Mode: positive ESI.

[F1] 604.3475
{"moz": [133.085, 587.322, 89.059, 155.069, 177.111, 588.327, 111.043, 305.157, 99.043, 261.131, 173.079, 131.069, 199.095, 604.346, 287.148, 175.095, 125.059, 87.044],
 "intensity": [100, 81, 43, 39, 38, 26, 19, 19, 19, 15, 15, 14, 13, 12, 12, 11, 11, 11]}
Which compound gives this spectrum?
Neutral losses: NH3 to 587.322. Small ions: 89.059 C4H9O2+, 87.044 C4H7O2+. Formula candidates: C33H50NO9+ 0.50; C31H51NNaO9+ 0.20. Top candidate: [M+NH4]+ of C33H46O9. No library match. Retention 226 s.

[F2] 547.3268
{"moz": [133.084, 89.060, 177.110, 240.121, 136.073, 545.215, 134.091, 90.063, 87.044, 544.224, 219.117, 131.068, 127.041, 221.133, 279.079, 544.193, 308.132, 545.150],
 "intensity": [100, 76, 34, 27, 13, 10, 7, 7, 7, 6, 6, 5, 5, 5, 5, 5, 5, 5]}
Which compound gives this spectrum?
The ion is C24H51O13+. This scan alone may not settle the call. Much of the strong signal is not assigned to this ion. Retention 229 s.

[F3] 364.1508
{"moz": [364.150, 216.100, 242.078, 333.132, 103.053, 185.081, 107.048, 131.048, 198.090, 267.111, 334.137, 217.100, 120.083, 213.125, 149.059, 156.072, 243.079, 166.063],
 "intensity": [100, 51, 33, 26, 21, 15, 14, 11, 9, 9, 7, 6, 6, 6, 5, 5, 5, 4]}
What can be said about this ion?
Formula candidates: C17H22N3O6+ 0.49. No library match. Retention 231 s.

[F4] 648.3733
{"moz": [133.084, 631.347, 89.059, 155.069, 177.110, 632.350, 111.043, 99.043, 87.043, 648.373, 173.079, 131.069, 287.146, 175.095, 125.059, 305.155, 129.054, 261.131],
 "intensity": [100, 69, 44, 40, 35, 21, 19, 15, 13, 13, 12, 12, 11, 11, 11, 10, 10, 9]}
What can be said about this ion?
Neutral losses: NH3 to 631.347. Ion C28H58NO15+, likely [M+NH4]+ of C28H54O15; structure open. This scan alone may not settle the call. Estimated probability 0.83. Retention 232 s.
Structure candidates for C28H54O15 [M+NH4]+, most likely first: OCCOCCOCCOCCOCCOCCOC1COC2C(OCCOCCOCCOCCOCCO)COC12 (in silico) 7%; O=C(O)CCCCC(=O)OCCOCCOCCOCCOCCOCCOCCOCCOCCOCCOCCO 4%; something else 89%

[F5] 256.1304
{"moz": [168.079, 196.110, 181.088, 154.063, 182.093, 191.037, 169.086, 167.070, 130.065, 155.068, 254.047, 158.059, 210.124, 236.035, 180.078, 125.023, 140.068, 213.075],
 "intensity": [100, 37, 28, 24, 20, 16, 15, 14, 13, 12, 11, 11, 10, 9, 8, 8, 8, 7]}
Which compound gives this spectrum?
Neutral losses: CH2O2 to 210.124, C2H4O2 to 196.110. Ion C14H19NNaO2+, likely [M+Na]+ of C14H19NO2; structure open. This ion alone may not settle the call. Estimated probability 0.79. Retention 232 s.

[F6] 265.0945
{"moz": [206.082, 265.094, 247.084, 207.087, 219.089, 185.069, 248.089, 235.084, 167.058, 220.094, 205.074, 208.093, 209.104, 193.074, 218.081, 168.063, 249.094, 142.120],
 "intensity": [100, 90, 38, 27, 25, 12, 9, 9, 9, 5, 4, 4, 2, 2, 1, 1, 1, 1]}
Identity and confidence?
Neutral losses: H2O to 247.084, CH2O2 to 219.089. Formula candidates: C11H13N4O4+ 0.35; C14H14N2NaO2+ 0.23. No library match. Retention 237 s.

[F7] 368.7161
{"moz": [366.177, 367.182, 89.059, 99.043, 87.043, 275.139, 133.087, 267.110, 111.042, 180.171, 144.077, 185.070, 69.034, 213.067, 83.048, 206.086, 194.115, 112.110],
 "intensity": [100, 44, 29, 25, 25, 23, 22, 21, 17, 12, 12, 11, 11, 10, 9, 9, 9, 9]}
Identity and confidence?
Small ions: 89.059 C4H9O2+, 87.043 C4H7O2+. No formula scored well. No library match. Retention 242 s.

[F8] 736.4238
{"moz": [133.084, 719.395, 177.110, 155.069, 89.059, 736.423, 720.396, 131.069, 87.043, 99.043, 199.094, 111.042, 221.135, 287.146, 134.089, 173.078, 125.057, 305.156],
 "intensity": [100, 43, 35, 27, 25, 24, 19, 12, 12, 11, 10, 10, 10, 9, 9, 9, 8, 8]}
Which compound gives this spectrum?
Neutral losses: NH3 to 719.395. Small ions: 89.059 C4H9O2+, 87.043 C4H7O2+. No formula scored well. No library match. Retention 242 s.

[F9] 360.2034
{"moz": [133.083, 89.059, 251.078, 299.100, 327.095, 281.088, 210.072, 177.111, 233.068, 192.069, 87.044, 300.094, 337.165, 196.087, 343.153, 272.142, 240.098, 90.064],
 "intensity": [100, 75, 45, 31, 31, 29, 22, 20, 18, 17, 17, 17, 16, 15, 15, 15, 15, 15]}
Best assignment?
Tentative composition C17H30NO7+. This spectrum alone may not be enough to confirm it. Much of the strong signal is not assigned to this ion. Retention 242 s.

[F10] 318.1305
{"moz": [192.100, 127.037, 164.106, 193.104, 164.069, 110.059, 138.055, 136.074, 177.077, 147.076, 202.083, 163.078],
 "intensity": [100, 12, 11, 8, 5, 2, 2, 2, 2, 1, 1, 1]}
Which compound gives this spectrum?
Ion C17H20NO5+, likely [M+H]+ of C17H19NO5; structure open. Retention 243 s.

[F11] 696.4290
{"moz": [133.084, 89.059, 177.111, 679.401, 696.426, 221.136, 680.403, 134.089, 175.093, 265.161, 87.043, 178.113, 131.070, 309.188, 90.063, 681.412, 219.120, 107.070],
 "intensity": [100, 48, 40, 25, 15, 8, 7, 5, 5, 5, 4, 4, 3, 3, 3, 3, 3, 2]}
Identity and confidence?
Neutral losses: NH3 to 679.401. Small ions: 89.059 C4H9O2+. No formula scored well. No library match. Retention 243 s.

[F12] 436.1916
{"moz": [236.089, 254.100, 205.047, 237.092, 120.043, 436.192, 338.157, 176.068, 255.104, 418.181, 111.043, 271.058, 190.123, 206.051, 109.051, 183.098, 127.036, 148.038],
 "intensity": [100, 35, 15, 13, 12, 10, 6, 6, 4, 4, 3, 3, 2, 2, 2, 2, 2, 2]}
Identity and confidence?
Formula candidates: C21H30N3O5S+ 0.13. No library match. Retention 244 s.

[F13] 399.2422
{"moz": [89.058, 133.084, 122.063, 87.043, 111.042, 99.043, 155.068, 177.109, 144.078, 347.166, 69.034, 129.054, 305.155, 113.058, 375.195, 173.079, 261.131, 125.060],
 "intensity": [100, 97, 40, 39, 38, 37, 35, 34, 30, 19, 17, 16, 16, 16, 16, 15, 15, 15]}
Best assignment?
Tentative composition C18H39O7S+. This spectrum alone may not be enough to confirm it. Much of the strong signal is not assigned to this ion. Retention 245 s.

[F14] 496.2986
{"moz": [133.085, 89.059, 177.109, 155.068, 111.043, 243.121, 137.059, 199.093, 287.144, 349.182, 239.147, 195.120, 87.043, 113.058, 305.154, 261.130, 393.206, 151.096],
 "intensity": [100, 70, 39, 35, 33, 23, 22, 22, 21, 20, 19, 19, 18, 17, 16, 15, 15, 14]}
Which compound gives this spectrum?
Small ions: 89.059 C4H9O2+, 87.043 C4H7O2+. No formula scored well. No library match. Retention 246 s.

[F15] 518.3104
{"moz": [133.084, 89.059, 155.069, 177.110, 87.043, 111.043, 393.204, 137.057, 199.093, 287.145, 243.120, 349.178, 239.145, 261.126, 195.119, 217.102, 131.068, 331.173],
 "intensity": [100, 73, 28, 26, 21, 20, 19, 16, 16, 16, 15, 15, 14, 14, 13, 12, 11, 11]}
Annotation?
Small ions: 89.059 C4H9O2+, 87.043 C4H7O2+. No formula scored well. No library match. Retention 250 s.

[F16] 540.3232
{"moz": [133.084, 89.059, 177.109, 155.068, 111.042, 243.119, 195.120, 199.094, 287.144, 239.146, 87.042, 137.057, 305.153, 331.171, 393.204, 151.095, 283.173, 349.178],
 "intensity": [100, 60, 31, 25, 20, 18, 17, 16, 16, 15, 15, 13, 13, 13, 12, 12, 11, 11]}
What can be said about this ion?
Small ions: 89.059 C4H9O2+, 87.042 C4H7O2+. No formula scored well. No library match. Retention 251 s.

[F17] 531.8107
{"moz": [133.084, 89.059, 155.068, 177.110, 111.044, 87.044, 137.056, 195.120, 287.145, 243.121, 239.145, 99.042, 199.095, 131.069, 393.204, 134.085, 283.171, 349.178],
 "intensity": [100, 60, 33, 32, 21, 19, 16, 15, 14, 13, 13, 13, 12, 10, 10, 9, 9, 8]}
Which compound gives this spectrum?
Small ions: 89.059 C4H9O2+, 87.044 C4H7O2+. No formula scored well. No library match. Retention 252 s.

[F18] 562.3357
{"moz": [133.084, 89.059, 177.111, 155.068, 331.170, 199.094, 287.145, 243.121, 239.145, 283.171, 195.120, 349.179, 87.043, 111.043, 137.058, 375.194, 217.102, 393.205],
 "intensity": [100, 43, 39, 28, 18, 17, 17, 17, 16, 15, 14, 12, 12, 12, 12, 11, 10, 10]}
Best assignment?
Tentative composition C27H44N7O6+. This ion alone may not settle the call. Estimated probability 0.53. Retention 252 s.

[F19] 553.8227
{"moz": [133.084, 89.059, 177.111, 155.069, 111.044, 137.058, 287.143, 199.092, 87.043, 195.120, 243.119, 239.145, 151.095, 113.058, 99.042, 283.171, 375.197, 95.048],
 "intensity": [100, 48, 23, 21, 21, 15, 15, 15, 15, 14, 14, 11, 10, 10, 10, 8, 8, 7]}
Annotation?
Small ions: 89.059 C4H9O2+, 87.043 C4H7O2+. No formula scored well. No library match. Retention 254 s.

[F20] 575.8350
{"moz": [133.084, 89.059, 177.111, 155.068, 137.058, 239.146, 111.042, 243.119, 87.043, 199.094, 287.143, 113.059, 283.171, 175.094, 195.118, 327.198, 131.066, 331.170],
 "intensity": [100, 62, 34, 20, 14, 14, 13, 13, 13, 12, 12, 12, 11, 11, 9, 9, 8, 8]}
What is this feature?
Small ions: 89.059 C4H9O2+, 87.043 C4H7O2+. No formula scored well. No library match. Retention 257 s.

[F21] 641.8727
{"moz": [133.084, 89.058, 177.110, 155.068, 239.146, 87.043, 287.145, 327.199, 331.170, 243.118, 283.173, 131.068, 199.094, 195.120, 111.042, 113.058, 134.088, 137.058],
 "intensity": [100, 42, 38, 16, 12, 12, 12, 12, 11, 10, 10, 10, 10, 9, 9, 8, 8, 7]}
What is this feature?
Small ions: 89.058 C4H9O2+, 87.043 C4H7O2+. No formula scored well. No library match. Retention 264 s.

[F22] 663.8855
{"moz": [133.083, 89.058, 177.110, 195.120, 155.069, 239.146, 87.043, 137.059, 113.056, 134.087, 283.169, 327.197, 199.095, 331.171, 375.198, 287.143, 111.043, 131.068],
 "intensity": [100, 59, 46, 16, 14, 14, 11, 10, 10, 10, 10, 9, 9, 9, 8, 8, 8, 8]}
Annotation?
Small ions: 89.058 C4H9O2+, 87.043 C4H7O2+. No formula scored well. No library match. Retention 266 s.

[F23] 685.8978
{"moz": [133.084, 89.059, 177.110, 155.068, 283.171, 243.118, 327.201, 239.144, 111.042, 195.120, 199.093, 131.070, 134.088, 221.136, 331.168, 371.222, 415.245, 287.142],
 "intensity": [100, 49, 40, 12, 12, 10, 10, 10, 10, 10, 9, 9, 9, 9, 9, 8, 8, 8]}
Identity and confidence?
Small ions: 89.059 C4H9O2+. No formula scored well. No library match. Retention 268 s.

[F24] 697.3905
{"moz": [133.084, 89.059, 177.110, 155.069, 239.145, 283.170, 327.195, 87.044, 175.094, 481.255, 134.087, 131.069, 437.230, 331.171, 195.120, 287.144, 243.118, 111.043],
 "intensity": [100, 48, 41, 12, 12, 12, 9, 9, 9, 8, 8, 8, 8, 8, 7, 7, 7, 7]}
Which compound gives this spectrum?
Small ions: 89.059 C4H9O2+, 87.044 C4H7O2+. No formula scored well. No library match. Retention 269 s.

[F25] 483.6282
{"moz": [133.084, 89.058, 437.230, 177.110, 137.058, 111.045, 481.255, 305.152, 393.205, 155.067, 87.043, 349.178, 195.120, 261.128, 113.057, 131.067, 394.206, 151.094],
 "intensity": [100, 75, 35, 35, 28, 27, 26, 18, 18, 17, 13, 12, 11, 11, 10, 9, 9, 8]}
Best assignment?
Small ions: 89.058 C4H9O2+, 87.043 C4H7O2+. No formula scored well. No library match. Retention 270 s.

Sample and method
Source given for the study: food metagenome
Acquired on: maXis
Study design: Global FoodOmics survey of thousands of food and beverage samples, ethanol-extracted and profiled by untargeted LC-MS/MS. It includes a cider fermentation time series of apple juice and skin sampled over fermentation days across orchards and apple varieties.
Extract: ethanol-water
Material: food
Method: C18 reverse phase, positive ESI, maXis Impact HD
Data set: GFOP - Food - Plate1-26;28
